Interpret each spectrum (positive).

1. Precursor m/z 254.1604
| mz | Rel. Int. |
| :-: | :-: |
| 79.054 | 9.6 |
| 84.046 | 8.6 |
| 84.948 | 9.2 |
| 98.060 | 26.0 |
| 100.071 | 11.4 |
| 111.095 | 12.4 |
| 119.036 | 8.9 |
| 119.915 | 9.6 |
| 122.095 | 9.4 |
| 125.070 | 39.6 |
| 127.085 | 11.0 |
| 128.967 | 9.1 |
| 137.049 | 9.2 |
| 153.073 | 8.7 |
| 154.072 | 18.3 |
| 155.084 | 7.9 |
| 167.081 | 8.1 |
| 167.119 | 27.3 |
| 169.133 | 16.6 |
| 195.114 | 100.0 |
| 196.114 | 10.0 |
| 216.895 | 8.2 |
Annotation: Tentatively Verpacamide A, NC(N)=NCCCC1NC(=O)C2CCCN2C1=O or a related isomer (C11H19N5O2, [M+H]+). RT 61 s.
Candidates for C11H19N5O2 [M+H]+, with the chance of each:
Verpacamide A, NC(N)=NCCCC1NC(=O)C2CCCN2C1=O, p=62%
none of these, p=38%
Annotated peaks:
79.054 C6H7+ loss of C5H13N5O2
98.060 C5H8NO+ loss of C6H12N4O
122.095 C8H12N+ loss of C3H8N4O2
125.070 C6H9N2O+ loss of C5H11N3O
154.072 C5H8N5O+ loss of C6H12O
167.081 C8H11N2O2+ loss of C3H9N3
169.133 C9H17N2O+ loss of C2H3N3O
195.114 C10H15N2O2+ loss of CH5N3

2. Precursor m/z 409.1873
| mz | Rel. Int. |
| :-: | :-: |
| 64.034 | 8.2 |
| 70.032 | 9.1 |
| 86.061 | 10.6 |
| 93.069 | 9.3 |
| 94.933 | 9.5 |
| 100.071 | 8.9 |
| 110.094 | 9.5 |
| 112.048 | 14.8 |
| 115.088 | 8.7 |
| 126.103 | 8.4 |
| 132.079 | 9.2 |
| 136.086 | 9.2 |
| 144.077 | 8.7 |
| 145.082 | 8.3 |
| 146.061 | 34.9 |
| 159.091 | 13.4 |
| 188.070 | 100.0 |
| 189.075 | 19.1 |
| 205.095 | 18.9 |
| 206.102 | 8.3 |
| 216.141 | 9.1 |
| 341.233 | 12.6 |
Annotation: C22H25N4O4+; most likely C22H24N4O4 as [M+H]+. No structure assigned. RT 155 s.
Annotated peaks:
86.061 C4H8NO+
93.069 C7H9+
126.103 C6H12N3+
136.086 C7H10N3+
144.077 C5H10N3O2+
146.061 C9H8NO+
159.091 C10H11N2+
188.070 C11H10NO2+
205.095 C11H13N2O2+

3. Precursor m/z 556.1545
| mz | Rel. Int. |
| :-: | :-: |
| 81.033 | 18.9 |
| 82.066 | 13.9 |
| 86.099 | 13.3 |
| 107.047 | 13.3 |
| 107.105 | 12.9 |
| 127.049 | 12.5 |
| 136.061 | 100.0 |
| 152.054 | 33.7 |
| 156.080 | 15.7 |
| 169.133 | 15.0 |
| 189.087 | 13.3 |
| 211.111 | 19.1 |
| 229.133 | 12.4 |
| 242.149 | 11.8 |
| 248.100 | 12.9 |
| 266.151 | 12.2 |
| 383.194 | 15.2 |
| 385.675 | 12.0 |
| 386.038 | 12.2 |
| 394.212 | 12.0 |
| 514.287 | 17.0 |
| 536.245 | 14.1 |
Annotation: Tentative composition C20H27N7O10P+. RT 164 s.
Candidates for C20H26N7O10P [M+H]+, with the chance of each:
Cc1cn(C2CC(OP(=O)(O)OCC3OC(n4cnc5c(N)ncnc54)CC3O)C(CO)O2)c(=O)[nH]c1=O, p=38%
Cc1cn(C2CC(O)C(COP(=O)(O)OC3CC(n4cnc5c(N)ncnc54)OC3CO)O2)c(=O)[nH]c1=O, p=6%
Cc1cn(C2CC(O)C(COP(=O)(O)OC3CC(n4cnc5cnc(N)nc54)OC3CO)O2)c(=O)[nH]c1=O, p=3%
none of these, p=53%
Annotated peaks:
81.033 C5H5O+
82.066 C5H8N+
127.049 C5H7N2O2+
152.054 C4H10NO5+
156.080 C11H10N+
383.194 C17H27N4O6+ loss of C3N3O4P

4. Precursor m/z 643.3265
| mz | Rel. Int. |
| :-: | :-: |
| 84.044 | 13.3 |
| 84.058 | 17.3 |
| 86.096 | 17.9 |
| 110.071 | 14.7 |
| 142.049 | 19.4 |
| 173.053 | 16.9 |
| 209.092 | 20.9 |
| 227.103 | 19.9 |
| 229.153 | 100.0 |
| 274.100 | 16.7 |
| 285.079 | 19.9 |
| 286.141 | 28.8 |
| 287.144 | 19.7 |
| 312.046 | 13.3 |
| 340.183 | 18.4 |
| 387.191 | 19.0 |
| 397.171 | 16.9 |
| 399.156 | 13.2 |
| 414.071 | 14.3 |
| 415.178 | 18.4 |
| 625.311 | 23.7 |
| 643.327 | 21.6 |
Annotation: Tentative composition C28H47N6O11+. This scan alone may not settle the call. RT 199 s.
Annotated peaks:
84.044 C4H6NO+
86.096 C5H12N+
110.071 C5H8N3+
142.049 C6H8NO3+
209.092 C10H13N2O3+
229.153 C11H21N2O3+
625.311 C28H45N6O10+ loss of H2O
643.327 C28H47N6O11+ precursor

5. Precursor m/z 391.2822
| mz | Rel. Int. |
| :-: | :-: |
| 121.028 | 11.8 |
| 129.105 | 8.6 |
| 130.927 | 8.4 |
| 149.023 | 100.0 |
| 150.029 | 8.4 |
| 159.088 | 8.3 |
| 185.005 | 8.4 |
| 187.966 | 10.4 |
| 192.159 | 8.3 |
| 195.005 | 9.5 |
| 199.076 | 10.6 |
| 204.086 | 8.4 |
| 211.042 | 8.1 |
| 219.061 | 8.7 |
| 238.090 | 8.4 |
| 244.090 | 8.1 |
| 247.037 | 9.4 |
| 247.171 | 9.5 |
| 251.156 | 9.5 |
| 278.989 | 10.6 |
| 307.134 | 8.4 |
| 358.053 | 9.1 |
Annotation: Tentative composition C24H39O4+. RT 299 s.
Annotated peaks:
121.028 C7H5O2+
149.023 C8H5O3+
199.076 C13H11O2+ loss of C11H28O2

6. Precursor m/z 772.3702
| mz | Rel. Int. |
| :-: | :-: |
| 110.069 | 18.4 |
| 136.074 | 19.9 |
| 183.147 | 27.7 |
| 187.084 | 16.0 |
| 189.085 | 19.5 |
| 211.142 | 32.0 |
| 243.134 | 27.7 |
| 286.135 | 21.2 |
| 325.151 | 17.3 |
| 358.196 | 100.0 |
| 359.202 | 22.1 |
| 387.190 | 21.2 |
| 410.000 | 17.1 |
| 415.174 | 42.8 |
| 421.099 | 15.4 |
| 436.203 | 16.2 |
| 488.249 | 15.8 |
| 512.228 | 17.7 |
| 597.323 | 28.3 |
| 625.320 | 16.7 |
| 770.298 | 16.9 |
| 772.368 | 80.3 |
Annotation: C33H54N7O14+; most likely C33H53N7O14 as [M+H]+. No structure assigned. This scan alone may not settle the call. RT 194 s.
Annotated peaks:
136.074 C8H10NO+
189.085 C7H13N2O4+
772.368 C33H54N7O14+ precursor

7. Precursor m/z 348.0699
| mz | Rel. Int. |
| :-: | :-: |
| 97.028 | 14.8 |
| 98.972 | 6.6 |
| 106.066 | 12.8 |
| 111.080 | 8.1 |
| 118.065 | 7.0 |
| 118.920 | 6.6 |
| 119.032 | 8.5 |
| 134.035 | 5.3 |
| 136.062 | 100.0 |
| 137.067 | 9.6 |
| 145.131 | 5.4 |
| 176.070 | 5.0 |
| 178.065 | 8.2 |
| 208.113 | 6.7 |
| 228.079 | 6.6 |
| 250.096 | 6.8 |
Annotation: Likely adenosine 5'-monophosphate, Nc1ncnc2c1ncn2C1OC(COP(=O)(O)O)C(O)C1O (C10H14N5O7P, [M+H]+). RT 26 s.
Candidates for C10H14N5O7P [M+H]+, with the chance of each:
adenosine 5'-monophosphate, Nc1ncnc2c1ncn2C1OC(COP(=O)(O)O)C(O)C1O, p=81%
none of these, p=19%
Annotated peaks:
97.028 C5H5O2+
106.066 C7H8N+
118.065 C8H8N+

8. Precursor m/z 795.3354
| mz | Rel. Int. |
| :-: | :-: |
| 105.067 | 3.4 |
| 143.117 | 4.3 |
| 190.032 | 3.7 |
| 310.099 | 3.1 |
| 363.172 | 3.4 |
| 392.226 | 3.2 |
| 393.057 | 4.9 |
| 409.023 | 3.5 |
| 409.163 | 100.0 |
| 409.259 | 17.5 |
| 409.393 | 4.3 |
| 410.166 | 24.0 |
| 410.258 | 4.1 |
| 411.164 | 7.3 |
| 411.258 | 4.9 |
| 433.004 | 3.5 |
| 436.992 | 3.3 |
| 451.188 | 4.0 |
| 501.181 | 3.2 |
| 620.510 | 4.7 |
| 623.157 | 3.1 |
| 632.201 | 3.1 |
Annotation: Tentative composition C44H52NaO12+. Another ion of the same compound would help confirm this. RT 337 s.
Annotated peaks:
409.259 C23H37O6+
411.258 C19H39O9+

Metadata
Organism listed for the study: Homo sapiens
MS platform: maXis
Preparation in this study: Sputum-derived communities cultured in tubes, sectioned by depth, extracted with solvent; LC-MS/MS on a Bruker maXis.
Material: sputum culture section
Project: 3D WinCF Tubes
MassIVE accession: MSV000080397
